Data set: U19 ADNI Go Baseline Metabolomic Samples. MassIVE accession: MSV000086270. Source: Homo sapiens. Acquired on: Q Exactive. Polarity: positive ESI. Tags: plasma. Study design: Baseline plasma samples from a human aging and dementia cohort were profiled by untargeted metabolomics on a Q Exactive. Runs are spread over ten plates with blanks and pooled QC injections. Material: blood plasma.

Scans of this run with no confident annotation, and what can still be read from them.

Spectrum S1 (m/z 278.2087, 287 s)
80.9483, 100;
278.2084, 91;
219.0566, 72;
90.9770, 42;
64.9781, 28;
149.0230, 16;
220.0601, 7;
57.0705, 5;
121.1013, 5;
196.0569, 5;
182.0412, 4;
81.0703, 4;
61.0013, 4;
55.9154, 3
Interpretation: Ion formula C15H29NNaO2+; adduct and structure open. This ion alone may not settle the call. Some main peaks are unassigned, so the spectrum may be mixed.

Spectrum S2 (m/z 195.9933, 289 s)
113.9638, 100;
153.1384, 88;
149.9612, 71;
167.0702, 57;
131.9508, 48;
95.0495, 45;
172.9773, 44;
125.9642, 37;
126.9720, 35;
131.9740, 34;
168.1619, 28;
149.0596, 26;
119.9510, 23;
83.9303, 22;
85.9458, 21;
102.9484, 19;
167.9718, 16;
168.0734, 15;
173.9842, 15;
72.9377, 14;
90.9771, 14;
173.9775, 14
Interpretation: Likely inorganic or metal-containing ion.

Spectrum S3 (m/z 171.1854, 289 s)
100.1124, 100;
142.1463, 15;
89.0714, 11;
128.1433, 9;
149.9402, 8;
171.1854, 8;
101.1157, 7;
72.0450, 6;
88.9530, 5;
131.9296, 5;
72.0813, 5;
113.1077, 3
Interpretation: Assigned ions: 128.1433 C8H18N+, 100.1124 C6H14N+, 72.0813 C4H10N+. Ion C10H23N2+, likely [M+H]+ of C10H22N2; structure open.
Chance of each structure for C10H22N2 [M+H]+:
N,N,N',N'-tetraethylethene-1,2-diamine, CCN(C=CN(CC)CC)CC 0.17
not listed 0.83
